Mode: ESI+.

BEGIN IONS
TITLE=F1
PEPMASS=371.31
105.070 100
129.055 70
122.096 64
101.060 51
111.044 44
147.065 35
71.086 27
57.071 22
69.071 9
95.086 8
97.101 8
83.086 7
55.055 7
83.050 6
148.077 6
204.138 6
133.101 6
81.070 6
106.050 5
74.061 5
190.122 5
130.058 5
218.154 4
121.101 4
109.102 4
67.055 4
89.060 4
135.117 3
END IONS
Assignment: Low-mass fragments fit 133.101 C10H13+, 129.055 C6H9O3+, 122.096 C8H12N+, 111.044 C6H7O2+, 106.050 C3H8NO3+, 105.070 C8H9+, 101.060 C5H9O2+, 97.101 C7H13+, 95.086 C7H11+, 83.086 C6H11+, 83.050 C5H7O+, 81.070 C6H9+, 74.061 C3H8NO+, 71.086 C5H11+, 69.071 C5H9+. Retention time: 1234 s.

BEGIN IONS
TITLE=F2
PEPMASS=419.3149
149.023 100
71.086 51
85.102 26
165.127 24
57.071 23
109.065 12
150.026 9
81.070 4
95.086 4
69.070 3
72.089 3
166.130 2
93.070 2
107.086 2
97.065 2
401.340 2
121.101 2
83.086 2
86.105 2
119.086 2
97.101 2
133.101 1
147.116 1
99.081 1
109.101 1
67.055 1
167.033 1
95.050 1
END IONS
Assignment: Low-mass fragments fit 109.065 C7H9O+, 85.102 C6H13+, 71.086 C5H11+. Retention time: 1241 s.

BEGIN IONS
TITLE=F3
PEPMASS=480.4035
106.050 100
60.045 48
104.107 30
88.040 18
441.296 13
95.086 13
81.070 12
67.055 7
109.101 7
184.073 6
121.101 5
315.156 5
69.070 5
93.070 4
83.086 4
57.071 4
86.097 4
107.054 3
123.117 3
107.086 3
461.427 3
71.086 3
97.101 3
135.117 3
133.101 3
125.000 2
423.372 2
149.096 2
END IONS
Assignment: Low-mass fragments fit 109.101 C8H13+, 106.050 C3H8NO3+, 104.107 C5H14NO+, 95.086 C7H11+, 88.040 C3H6NO2+, 81.070 C6H9+, 67.055 C5H7+. Retention time: 1245 s.

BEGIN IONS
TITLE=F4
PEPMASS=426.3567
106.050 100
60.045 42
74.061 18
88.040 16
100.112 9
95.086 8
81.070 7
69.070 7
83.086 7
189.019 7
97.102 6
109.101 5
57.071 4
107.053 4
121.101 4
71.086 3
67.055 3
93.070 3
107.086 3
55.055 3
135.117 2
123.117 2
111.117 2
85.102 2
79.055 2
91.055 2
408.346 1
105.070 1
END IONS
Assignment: Low-mass fragments fit 106.050 C3H8NO3+, 100.112 C6H14N+, 97.102 C7H13+, 95.086 C7H11+, 88.040 C3H6NO2+, 83.086 C6H11+, 81.070 C6H9+, 74.061 C3H8NO+, 69.070 C5H9+. Retention time: 1249 s.

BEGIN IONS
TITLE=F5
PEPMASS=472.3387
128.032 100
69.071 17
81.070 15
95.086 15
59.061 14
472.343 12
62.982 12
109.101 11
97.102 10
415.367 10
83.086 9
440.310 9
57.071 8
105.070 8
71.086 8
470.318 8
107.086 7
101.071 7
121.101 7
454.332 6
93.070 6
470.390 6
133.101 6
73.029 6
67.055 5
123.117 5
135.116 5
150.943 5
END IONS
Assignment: Low-mass fragments fit 133.101 C10H13+, 121.101 C9H13+, 109.101 C8H13+, 107.086 C8H11+, 105.070 C8H9+, 101.071 C4H9N2O+, 97.102 C7H13+, 95.086 C7H11+, 93.070 C7H9+, 83.086 C6H11+, 81.070 C6H9+, 73.029 C3H5O2+, 71.086 C5H11+, 69.071 C5H9+, 67.055 C5H7+. Retention time: 1250 s.

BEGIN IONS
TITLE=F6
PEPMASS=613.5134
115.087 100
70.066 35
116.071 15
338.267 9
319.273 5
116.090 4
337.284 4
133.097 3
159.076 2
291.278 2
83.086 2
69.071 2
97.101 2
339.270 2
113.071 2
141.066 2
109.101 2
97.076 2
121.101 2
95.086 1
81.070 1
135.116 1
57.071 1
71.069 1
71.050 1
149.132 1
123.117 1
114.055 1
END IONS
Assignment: Low-mass fragments fit 116.071 C5H10NO2+, 115.087 C5H11N2O+, 70.066 C4H8N+. Retention time: 1250 s.

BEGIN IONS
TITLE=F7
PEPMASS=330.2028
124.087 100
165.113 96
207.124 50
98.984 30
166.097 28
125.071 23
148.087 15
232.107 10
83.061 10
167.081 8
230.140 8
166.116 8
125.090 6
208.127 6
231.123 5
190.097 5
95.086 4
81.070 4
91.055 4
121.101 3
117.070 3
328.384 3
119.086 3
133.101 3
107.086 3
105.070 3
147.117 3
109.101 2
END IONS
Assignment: Low-mass fragments fit 125.071 C6H9N2O+, 124.087 C6H10N3+, 83.061 C4H7N2+. Retention time: 1252 s.

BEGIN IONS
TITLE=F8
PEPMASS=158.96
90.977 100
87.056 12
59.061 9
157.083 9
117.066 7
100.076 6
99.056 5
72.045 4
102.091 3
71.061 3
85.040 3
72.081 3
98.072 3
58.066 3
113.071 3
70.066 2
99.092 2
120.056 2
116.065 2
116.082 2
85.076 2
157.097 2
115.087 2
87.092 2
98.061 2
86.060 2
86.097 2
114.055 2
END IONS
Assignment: Not annotated. Retention time: 1261 s.

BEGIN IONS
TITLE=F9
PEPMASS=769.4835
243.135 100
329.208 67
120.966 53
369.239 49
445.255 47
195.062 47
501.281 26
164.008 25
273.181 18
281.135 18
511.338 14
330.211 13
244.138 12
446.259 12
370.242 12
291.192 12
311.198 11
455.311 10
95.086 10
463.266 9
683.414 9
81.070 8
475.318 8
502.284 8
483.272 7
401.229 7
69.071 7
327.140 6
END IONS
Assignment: Low-mass fragments fit 95.086 C7H11+, 81.070 C6H9+, 69.071 C5H9+. Retention time: 1261 s.

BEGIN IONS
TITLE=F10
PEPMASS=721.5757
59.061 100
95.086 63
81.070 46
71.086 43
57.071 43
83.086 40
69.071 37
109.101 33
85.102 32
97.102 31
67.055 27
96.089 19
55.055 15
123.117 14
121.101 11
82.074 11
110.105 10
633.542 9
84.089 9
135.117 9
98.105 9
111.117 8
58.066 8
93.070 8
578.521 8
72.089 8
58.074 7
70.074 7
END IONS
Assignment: Low-mass fragments fit 123.117 C9H15+, 121.101 C9H13+, 111.117 C8H15+, 109.101 C8H13+, 97.102 C7H13+, 95.086 C7H11+, 93.070 C7H9+, 85.102 C6H13+, 83.086 C6H11+, 81.070 C6H9+, 71.086 C5H11+, 69.071 C5H9+, 67.055 C5H7+. Retention time: 1263 s.

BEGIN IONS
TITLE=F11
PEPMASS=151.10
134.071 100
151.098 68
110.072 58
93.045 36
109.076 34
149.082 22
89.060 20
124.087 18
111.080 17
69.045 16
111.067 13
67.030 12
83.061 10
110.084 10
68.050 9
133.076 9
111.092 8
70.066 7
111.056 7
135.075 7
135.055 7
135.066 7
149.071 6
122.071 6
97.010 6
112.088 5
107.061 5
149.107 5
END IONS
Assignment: Low-mass fragments fit 111.067 C4H7N4+, 110.072 C5H8N3+, 109.076 C6H9N2+, 93.045 C5H5N2+, 83.061 C4H7N2+, 70.066 C4H8N+, 69.045 C3H5N2+, 68.050 C4H6N+, 67.030 C3H3N2+. Retention time: 1266 s.

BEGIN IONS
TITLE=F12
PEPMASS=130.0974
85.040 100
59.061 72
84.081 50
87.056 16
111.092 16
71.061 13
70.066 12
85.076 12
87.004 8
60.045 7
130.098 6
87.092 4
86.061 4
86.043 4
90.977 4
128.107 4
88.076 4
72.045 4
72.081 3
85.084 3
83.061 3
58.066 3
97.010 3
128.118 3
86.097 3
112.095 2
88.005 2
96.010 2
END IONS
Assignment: Low-mass fragments fit 87.056 C3H7N2O+, 85.076 C4H9N2+, 85.040 C3H5N2O+, 84.081 C5H10N+, 71.061 C3H7N2+, 70.066 C4H8N+, 60.045 C2H6NO+. Retention time: 1266 s.

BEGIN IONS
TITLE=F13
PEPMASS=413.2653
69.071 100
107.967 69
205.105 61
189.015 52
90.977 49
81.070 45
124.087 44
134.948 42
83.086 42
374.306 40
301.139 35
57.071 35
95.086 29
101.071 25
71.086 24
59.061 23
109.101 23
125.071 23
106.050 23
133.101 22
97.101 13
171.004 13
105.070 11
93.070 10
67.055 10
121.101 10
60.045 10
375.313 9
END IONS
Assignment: Low-mass fragments fit 133.101 C10H13+, 125.071 C6H9N2O+, 124.087 C6H10N3+, 121.101 C9H13+, 109.101 C8H13+, 106.050 C3H8NO3+, 105.070 C8H9+, 101.071 C4H9N2O+, 97.101 C7H13+, 95.086 C7H11+, 93.070 C7H9+, 83.086 C6H11+, 81.070 C6H9+, 71.086 C5H11+, 69.071 C5H9+, 67.055 C5H7+, 60.045 C2H6NO+. Retention time: 1268 s.

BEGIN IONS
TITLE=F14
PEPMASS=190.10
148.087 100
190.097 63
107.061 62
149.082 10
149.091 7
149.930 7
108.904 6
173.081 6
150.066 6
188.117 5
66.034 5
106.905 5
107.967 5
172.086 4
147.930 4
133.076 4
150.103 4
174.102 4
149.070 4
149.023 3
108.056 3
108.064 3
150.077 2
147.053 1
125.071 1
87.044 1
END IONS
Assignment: No confident match or formula. Retention time: 1268 s.

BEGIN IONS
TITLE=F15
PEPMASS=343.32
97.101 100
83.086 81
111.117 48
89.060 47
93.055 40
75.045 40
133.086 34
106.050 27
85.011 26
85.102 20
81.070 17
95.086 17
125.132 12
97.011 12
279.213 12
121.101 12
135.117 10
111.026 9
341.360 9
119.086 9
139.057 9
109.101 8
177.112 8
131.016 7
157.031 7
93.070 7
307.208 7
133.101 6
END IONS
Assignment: Low-mass fragments fit 133.086 C6H13O3+, 125.132 C9H17+, 121.101 C9H13+, 119.086 C9H11+, 111.117 C8H15+, 109.101 C8H13+, 106.050 C3H8NO3+, 97.101 C7H13+, 95.086 C7H11+, 93.070 C7H9+, 93.055 C3H9O3+, 89.060 C4H9O2+, 85.102 C6H13+, 83.086 C6H11+, 81.070 C6H9+, 75.045 C3H7O2+. Retention time: 1269 s.

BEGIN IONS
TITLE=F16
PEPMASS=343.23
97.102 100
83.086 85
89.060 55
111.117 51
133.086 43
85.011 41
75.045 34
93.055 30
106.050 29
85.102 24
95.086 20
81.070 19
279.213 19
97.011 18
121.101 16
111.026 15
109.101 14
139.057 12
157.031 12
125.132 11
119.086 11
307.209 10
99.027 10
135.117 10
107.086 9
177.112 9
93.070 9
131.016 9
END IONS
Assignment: Low-mass fragments fit 135.117 C10H15+, 133.086 C6H13O3+, 125.132 C9H17+, 121.101 C9H13+, 119.086 C9H11+, 111.117 C8H15+, 109.101 C8H13+, 107.086 C8H11+, 106.050 C3H8NO3+, 97.102 C7H13+, 95.086 C7H11+, 93.070 C7H9+, 93.055 C3H9O3+, 89.060 C4H9O2+, 85.102 C6H13+, 83.086 C6H11+, 81.070 C6H9+, 75.045 C3H7O2+. Retention time: 1275 s.

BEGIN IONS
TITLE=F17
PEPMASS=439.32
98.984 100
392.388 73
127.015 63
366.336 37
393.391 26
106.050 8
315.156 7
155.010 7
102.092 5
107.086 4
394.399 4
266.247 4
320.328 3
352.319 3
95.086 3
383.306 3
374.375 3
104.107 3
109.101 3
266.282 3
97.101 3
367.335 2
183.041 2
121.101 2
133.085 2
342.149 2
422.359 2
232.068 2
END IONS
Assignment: Low-mass fragments fit 106.050 C3H8NO3+, 102.092 C5H12NO+. Retention time: 1284 s.

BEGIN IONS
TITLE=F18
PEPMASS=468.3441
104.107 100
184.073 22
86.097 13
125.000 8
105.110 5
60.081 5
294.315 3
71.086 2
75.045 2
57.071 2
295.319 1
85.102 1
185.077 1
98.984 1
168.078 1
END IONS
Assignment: Low-mass fragments fit 104.107 C5H14NO+, 86.097 C5H12N+. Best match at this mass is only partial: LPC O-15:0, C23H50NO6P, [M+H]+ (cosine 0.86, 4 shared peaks). Retention time: 1302 s.

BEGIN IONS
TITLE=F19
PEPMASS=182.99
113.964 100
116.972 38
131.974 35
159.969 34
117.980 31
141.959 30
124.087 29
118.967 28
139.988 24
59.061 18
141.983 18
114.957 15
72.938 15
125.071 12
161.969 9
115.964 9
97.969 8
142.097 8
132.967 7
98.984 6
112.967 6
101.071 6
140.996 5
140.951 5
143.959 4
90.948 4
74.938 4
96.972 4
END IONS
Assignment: Likely inorganic or metal-containing ion. Confidence 0.80. Retention time: 1312 s.

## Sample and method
Sample origin: Nostoc punctiforme
MS platform: Q Exactive
Preparation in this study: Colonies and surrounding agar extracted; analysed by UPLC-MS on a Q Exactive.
This injection: strain: ATCC 29133 (PCC 73102); genotype: wild type; extract: colony and surrounding agar; medium: BG11 agar (with nitrogen)
Data set: Nostoc punctiforme ATCC 29133
